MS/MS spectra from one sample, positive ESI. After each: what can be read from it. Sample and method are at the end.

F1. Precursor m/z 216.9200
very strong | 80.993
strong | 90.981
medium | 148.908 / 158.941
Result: Reads as inorganic or metal-containing ion. This scan alone may not settle the call. Confidence 0.78. It comes off at 1.7 min.

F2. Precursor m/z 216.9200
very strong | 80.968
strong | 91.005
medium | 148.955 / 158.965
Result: Reads as inorganic or metal-containing ion. This scan alone may not settle the call. Confidence 0.78. It comes off at 1.8 min.

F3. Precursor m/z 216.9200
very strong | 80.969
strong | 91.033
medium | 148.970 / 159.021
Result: Reads as inorganic or metal-containing ion. This scan alone may not settle the call. Confidence 0.78. It comes off at 1.8 min.

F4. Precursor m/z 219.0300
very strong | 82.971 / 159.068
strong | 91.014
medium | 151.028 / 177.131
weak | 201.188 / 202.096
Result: Reads as inorganic or metal-containing ion. This scan alone may not settle the call. Confidence 0.78. It comes off at 1.8 min.

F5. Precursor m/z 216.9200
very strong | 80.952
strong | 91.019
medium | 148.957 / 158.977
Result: Reads as inorganic or metal-containing ion. Confidence 0.80. It comes off at 1.8 min.

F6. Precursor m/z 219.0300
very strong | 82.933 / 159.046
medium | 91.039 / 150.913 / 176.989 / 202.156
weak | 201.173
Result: Reads as inorganic or metal-containing ion. This scan alone may not settle the call. Confidence 0.78. It comes off at 1.8 min.

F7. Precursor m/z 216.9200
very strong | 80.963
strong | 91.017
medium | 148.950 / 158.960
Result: Reads as inorganic or metal-containing ion. This scan alone may not settle the call. Confidence 0.78. It comes off at 1.8 min.

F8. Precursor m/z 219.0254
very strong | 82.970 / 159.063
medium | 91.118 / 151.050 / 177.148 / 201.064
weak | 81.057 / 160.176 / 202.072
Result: Reads as inorganic or metal-containing ion. This scan alone may not settle the call. Confidence 0.78. It comes off at 1.8 min.

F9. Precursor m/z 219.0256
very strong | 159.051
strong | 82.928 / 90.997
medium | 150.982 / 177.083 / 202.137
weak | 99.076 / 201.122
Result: Reads as inorganic or metal-containing ion. This scan alone may not settle the call. Confidence 0.78. It comes off at 1.8 min.

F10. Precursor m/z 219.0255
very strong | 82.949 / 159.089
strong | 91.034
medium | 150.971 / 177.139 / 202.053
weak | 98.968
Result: Reads as inorganic or metal-containing ion. This scan alone may not settle the call. Confidence 0.77. It comes off at 1.8 min.

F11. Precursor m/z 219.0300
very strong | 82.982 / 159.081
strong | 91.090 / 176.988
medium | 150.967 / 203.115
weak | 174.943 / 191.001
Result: Reads as inorganic or metal-containing ion. This scan alone may not settle the call. Confidence 0.78. It comes off at 1.9 min.

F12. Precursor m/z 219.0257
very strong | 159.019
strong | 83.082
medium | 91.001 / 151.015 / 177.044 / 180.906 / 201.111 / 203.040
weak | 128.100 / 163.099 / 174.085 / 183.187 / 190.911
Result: Reads as inorganic or metal-containing ion. This scan alone may not settle the call. Confidence 0.78. It comes off at 1.9 min.

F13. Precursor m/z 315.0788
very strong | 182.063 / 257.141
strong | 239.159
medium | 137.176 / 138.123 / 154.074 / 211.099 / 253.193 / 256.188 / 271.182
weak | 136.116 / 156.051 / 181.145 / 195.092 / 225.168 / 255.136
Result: Best ion formula, uncertain: C10H16N2NaO8+. This scan alone may not settle the call. Some main peaks are unassigned, so the spectrum may be mixed. It comes off at 1.9 min.

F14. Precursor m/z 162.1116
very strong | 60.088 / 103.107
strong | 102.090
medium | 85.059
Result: Best ion formula, uncertain: C7H16NO3+. This scan alone may not settle the call. Some main peaks are unassigned, so the spectrum may be mixed. It comes off at 1.9 min.

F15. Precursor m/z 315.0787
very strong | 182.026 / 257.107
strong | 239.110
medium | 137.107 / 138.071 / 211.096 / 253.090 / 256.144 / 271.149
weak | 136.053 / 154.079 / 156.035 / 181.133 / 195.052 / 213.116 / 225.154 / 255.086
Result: Best ion formula, uncertain: C10H16N2NaO8+. This scan alone may not settle the call. Some main peaks are unassigned, so the spectrum may be mixed. It comes off at 1.9 min.

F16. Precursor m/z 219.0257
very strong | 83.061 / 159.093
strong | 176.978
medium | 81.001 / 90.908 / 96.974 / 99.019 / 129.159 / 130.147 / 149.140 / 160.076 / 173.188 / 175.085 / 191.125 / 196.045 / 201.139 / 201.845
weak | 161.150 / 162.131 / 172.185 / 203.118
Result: Reads as inorganic or metal-containing ion. This scan alone may not settle the call. Confidence 0.78. It comes off at 1.9 min.

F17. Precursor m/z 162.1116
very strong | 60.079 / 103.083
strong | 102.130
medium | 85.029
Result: Best ion formula, uncertain: C7H16NO3+. This scan alone may not settle the call. Some main peaks are unassigned, so the spectrum may be mixed. It comes off at 1.9 min.

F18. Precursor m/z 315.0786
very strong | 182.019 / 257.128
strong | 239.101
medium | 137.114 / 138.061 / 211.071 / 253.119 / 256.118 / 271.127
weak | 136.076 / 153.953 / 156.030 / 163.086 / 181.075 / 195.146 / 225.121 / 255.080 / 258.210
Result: Best ion formula, uncertain: C10H16N2NaO8+. This scan alone may not settle the call. Some main peaks are unassigned, so the spectrum may be mixed. It comes off at 1.9 min.

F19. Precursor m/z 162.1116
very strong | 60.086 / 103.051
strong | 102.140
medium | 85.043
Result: Best ion formula, uncertain: C7H16NO3+. This scan alone may not settle the call. Some main peaks are unassigned, so the spectrum may be mixed. It comes off at 1.9 min.

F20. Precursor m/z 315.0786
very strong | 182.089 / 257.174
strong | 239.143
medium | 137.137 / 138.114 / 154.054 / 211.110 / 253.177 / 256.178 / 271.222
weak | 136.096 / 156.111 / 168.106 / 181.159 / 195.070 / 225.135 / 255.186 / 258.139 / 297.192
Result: Best ion formula, uncertain: C10H16N2NaO8+. This scan alone may not settle the call. Some main peaks are unassigned, so the spectrum may be mixed. It comes off at 1.9 min.

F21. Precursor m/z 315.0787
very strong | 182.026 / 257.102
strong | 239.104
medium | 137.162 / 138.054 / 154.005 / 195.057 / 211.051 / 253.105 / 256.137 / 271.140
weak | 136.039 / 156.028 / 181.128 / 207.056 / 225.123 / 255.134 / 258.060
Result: Best ion formula, uncertain: C10H16N2NaO8+. This scan alone may not settle the call. Some main peaks are unassigned, so the spectrum may be mixed. It comes off at 1.9 min.

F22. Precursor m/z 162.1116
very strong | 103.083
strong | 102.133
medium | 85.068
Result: Best ion formula, uncertain: C7H16NO3+. This scan alone may not settle the call. Some main peaks are unassigned, so the spectrum may be mixed. It comes off at 1.9 min.

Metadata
Species: Homo sapiens
Mass spectrometer: LTQ Orbitrap Velos (Thermo Scientific)
Material: maternal plasma
Dataset: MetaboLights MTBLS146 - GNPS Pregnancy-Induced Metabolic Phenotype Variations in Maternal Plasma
